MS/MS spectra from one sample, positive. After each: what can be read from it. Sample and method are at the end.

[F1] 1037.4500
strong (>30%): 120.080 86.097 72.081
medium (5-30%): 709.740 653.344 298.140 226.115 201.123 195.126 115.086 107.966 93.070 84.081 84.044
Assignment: Low-mass fragments fit 115.086 C5H11N2O+, 93.070 C7H9+, 86.097 C5H12N+, 84.081 C5H10N+, 84.044 C4H6NO+, 72.081 C4H10N+. Possible markers: 86.097 (leucine or isoleucine immonium). It comes off at 653 s.

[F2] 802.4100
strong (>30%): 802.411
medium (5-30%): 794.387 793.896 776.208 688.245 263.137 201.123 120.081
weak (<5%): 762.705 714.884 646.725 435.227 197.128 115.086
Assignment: Low-mass fragments fit 120.081 C8H10N+, 115.086 C5H11N2O+. Possible markers: 120.081 (phenylalanine immonium). It comes off at 655 s.

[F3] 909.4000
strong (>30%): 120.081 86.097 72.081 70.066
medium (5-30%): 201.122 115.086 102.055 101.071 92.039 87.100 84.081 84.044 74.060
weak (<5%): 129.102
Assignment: Low-mass fragments fit 120.081 C8H10N+, 115.086 C5H11N2O+, 102.055 C4H8NO2+, 101.071 C4H9N2O+, 86.097 C5H12N+, 84.081 C5H10N+, 84.044 C4H6NO+, 74.060 C3H8NO+, 72.081 C4H10N+, 70.066 C4H8N+. Possible markers: 120.081 (phenylalanine immonium), 86.097 (leucine or isoleucine immonium), 70.066 (proline immonium). It comes off at 646 s.

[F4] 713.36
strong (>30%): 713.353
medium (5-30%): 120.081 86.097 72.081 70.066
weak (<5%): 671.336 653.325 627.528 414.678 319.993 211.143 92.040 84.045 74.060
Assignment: Low-mass fragments fit 120.081 C8H10N+, 86.097 C5H12N+, 84.045 C4H6NO+, 72.081 C4H10N+, 70.066 C4H8N+. Possible markers: 120.081 (phenylalanine immonium), 86.097 (leucine or isoleucine immonium), 70.066 (proline immonium). It comes off at 673 s.

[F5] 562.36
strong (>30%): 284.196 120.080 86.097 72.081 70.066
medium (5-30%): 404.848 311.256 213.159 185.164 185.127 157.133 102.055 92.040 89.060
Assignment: Low-mass fragments fit 120.080 C8H10N+, 102.055 C4H8NO2+, 89.060 C4H9O2+, 86.097 C5H12N+, 72.081 C4H10N+, 70.066 C4H8N+. Possible markers: 120.080 (phenylalanine immonium), 86.097 (leucine or isoleucine immonium), 70.066 (proline immonium). It comes off at 645 s.

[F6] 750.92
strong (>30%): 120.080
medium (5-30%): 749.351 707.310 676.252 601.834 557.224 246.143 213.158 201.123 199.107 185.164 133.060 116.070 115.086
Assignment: Low-mass fragments fit 120.080 C8H10N+, 115.086 C5H11N2O+. Possible markers: 120.080 (phenylalanine immonium). It comes off at 656 s.

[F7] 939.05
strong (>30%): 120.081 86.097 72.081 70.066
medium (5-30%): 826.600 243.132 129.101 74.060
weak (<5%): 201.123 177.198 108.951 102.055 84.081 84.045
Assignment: Low-mass fragments fit 120.081 C8H10N+, 86.097 C5H12N+, 74.060 C3H8NO+, 72.081 C4H10N+, 70.066 C4H8N+. Possible markers: 120.081 (phenylalanine immonium), 86.097 (leucine or isoleucine immonium), 70.066 (proline immonium). It comes off at 653 s.

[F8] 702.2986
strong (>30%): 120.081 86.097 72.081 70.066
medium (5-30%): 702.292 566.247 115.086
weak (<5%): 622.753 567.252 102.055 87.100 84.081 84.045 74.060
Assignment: Low-mass fragments fit 120.081 C8H10N+, 115.086 C5H11N2O+, 86.097 C5H12N+, 72.081 C4H10N+, 70.066 C4H8N+. Possible markers: 120.081 (phenylalanine immonium), 86.097 (leucine or isoleucine immonium), 70.066 (proline immonium). It comes off at 649 s.

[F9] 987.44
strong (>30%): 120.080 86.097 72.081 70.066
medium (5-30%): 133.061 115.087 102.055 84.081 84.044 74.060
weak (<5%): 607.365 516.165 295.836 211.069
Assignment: Low-mass fragments fit 120.080 C8H10N+, 115.087 C5H11N2O+, 102.055 C4H8NO2+, 86.097 C5H12N+, 84.081 C5H10N+, 84.044 C4H6NO+, 74.060 C3H8NO+, 72.081 C4H10N+, 70.066 C4H8N+. Possible markers: 120.080 (phenylalanine immonium), 86.097 (leucine or isoleucine immonium), 70.066 (proline immonium). It comes off at 644 s.

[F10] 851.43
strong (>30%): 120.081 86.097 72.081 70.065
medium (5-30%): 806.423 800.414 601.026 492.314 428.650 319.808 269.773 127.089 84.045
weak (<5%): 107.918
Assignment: Low-mass fragments fit 120.081 C8H10N+, 86.097 C5H12N+, 84.045 C4H6NO+, 72.081 C4H10N+, 70.065 C4H8N+. Possible markers: 120.081 (phenylalanine immonium), 86.097 (leucine or isoleucine immonium), 70.065 (proline immonium). It comes off at 675 s.

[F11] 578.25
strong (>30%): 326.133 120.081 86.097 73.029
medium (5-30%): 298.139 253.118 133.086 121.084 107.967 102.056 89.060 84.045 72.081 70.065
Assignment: Low-mass fragments fit 120.081 C8H10N+, 102.056 C4H8NO2+, 89.060 C4H9O2+, 86.097 C5H12N+, 84.045 C4H6NO+, 73.029 C3H5O2+, 72.081 C4H10N+, 70.065 C4H8N+. Possible markers: 120.081 (phenylalanine immonium), 89.060 (polyethylene glycol unit), 86.097 (leucine or isoleucine immonium). It comes off at 661 s.

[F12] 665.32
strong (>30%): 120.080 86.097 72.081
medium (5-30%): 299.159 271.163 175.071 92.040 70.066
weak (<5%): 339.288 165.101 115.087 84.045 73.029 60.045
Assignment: Low-mass fragments fit 120.080 C8H10N+, 86.097 C5H12N+, 72.081 C4H10N+, 70.066 C4H8N+. Possible markers: 120.080 (phenylalanine immonium), 86.097 (leucine or isoleucine immonium), 70.066 (proline immonium). It comes off at 664 s.

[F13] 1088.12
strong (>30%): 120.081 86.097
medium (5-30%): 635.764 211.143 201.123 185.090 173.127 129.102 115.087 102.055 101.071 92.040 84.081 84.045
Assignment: Low-mass fragments fit 120.081 C8H10N+, 115.087 C5H11N2O+, 102.055 C4H8NO2+, 101.071 C4H9N2O+, 86.097 C5H12N+, 84.081 C5H10N+, 84.045 C4H6NO+. Possible markers: 120.081 (phenylalanine immonium), 86.097 (leucine or isoleucine immonium). It comes off at 647 s.

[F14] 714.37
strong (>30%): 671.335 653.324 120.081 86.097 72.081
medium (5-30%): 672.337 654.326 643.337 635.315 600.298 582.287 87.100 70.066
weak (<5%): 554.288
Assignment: Low-mass fragments fit 120.081 C8H10N+, 86.097 C5H12N+, 72.081 C4H10N+, 70.066 C4H8N+. Possible markers: 120.081 (phenylalanine immonium), 86.097 (leucine or isoleucine immonium), 70.066 (proline immonium). It comes off at 675 s.

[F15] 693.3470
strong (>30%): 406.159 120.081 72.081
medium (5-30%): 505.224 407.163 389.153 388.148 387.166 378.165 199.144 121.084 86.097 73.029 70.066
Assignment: Low-mass fragments fit 120.081 C8H10N+, 86.097 C5H12N+, 73.029 C3H5O2+, 72.081 C4H10N+, 70.066 C4H8N+. Possible markers: 120.081 (phenylalanine immonium), 86.097 (leucine or isoleucine immonium). It comes off at 673 s.

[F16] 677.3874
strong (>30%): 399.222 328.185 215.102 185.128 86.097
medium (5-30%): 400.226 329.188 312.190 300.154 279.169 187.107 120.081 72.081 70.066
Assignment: Low-mass fragments fit 120.081 C8H10N+, 86.097 C5H12N+, 72.081 C4H10N+, 70.066 C4H8N+. Possible markers: 120.081 (phenylalanine immonium), 86.097 (leucine or isoleucine immonium), 70.066 (proline immonium). It comes off at 661 s.

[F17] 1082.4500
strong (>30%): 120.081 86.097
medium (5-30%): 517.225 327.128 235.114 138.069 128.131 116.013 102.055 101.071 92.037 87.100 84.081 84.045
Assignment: Low-mass fragments fit 120.081 C8H10N+, 102.055 C4H8NO2+, 101.071 C4H9N2O+, 86.097 C5H12N+, 84.081 C5H10N+, 84.045 C4H6NO+. Possible markers: 120.081 (phenylalanine immonium), 86.097 (leucine or isoleucine immonium). It comes off at 662 s.

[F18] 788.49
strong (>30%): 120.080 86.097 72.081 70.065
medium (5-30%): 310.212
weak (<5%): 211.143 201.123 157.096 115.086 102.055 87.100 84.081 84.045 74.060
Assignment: Low-mass fragments fit 120.080 C8H10N+, 86.097 C5H12N+, 72.081 C4H10N+, 70.065 C4H8N+. Possible markers: 120.080 (phenylalanine immonium), 86.097 (leucine or isoleucine immonium), 70.065 (proline immonium). It comes off at 652 s.

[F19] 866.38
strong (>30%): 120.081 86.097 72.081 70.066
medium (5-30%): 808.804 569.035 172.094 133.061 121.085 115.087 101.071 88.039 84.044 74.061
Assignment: Low-mass fragments fit 120.081 C8H10N+, 115.087 C5H11N2O+, 101.071 C4H9N2O+, 88.039 C3H6NO2+, 86.097 C5H12N+, 84.044 C4H6NO+, 74.061 C3H8NO+, 72.081 C4H10N+, 70.066 C4H8N+. Possible markers: 120.081 (phenylalanine immonium), 86.097 (leucine or isoleucine immonium), 70.066 (proline immonium). It comes off at 674 s.

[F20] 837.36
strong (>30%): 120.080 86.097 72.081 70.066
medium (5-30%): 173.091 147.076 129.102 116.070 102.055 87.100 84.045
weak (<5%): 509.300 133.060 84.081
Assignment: Low-mass fragments fit 147.076 C5H11N2O3+, 120.080 C8H10N+, 116.070 C5H10NO2+, 102.055 C4H8NO2+, 86.097 C5H12N+, 84.045 C4H6NO+, 72.081 C4H10N+, 70.066 C4H8N+. Possible markers: 120.080 (phenylalanine immonium), 86.097 (leucine or isoleucine immonium), 70.066 (proline immonium). It comes off at 653 s.

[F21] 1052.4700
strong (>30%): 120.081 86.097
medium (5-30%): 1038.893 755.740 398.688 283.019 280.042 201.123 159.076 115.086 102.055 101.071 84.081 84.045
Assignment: Low-mass fragments fit 159.076 C6H11N2O3+, 120.081 C8H10N+, 102.055 C4H8NO2+, 101.071 C4H9N2O+, 86.097 C5H12N+, 84.081 C5H10N+, 84.045 C4H6NO+. Possible markers: 120.081 (phenylalanine immonium), 86.097 (leucine or isoleucine immonium). It comes off at 654 s.

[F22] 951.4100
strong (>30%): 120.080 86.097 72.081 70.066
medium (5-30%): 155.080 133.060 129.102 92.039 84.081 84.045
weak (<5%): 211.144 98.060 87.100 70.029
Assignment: Low-mass fragments fit 120.080 C8H10N+, 86.097 C5H12N+, 84.081 C5H10N+, 84.045 C4H6NO+, 72.081 C4H10N+, 70.066 C4H8N+. Possible markers: 120.080 (phenylalanine immonium), 86.097 (leucine or isoleucine immonium), 70.066 (proline immonium). It comes off at 659 s.

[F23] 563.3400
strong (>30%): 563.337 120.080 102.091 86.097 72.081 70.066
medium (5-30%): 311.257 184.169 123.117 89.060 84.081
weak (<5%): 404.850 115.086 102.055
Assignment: Low-mass fragments fit 123.117 C9H15+, 120.080 C8H10N+, 89.060 C4H9O2+, 86.097 C5H12N+, 84.081 C5H10N+, 72.081 C4H10N+, 70.066 C4H8N+. Possible markers: 120.080 (phenylalanine immonium), 86.097 (leucine or isoleucine immonium), 70.066 (proline immonium). It comes off at 651 s.

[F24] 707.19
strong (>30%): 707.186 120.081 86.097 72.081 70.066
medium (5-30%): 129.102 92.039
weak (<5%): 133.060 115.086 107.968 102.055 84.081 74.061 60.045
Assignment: Low-mass fragments fit 120.081 C8H10N+, 86.097 C5H12N+, 72.081 C4H10N+, 70.066 C4H8N+. Possible markers: 120.081 (phenylalanine immonium), 86.097 (leucine or isoleucine immonium), 70.066 (proline immonium). It comes off at 651 s.

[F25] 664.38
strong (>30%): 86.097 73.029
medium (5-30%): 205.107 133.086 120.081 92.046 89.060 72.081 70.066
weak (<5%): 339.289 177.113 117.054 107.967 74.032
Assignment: Low-mass fragments fit 120.081 C8H10N+, 89.060 C4H9O2+, 86.097 C5H12N+, 73.029 C3H5O2+, 72.081 C4H10N+, 70.066 C4H8N+. Possible markers: 120.081 (phenylalanine immonium), 89.060 (polyethylene glycol unit), 86.097 (leucine or isoleucine immonium). It comes off at 671 s.

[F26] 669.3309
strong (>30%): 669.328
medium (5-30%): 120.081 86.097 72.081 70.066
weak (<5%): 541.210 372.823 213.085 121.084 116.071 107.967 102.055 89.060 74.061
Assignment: Low-mass fragments fit 120.081 C8H10N+, 89.060 C4H9O2+, 86.097 C5H12N+, 74.061 C3H8NO+, 72.081 C4H10N+, 70.066 C4H8N+. Possible markers: 120.081 (phenylalanine immonium), 86.097 (leucine or isoleucine immonium), 70.066 (proline immonium). It comes off at 670 s.

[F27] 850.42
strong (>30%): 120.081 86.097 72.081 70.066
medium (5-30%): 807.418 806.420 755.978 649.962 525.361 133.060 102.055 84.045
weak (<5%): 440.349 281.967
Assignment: Low-mass fragments fit 120.081 C8H10N+, 102.055 C4H8NO2+, 86.097 C5H12N+, 84.045 C4H6NO+, 72.081 C4H10N+, 70.066 C4H8N+. Possible markers: 120.081 (phenylalanine immonium), 86.097 (leucine or isoleucine immonium), 70.066 (proline immonium). It comes off at 674 s.

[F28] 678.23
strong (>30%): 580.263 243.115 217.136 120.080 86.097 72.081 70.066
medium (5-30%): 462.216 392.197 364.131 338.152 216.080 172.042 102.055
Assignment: Low-mass fragments fit 102.055 C4H8NO2+, 86.097 C5H12N+, 72.081 C4H10N+, 70.066 C4H8N+. Possible markers: 86.097 (leucine or isoleucine immonium), 70.066 (proline immonium). It comes off at 654 s.

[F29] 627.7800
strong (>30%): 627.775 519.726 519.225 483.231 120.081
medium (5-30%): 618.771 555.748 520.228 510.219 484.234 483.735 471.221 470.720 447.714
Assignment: Low-mass fragments fit 120.081 C8H10N+. Possible markers: 120.081 (phenylalanine immonium). It comes off at 658 s.

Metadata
Organism: Nostoc punctiforme
Acquired on: Q Exactive
Study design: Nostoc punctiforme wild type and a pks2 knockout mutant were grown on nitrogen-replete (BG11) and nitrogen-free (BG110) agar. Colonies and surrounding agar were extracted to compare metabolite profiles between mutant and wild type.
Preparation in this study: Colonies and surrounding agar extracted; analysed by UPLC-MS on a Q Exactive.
Genotype: wild type
Extract: agar surrounding colonies
Strain: ATCC 29133 (PCC 73102)
Title: Nostoc punctiforme ATCC 29133
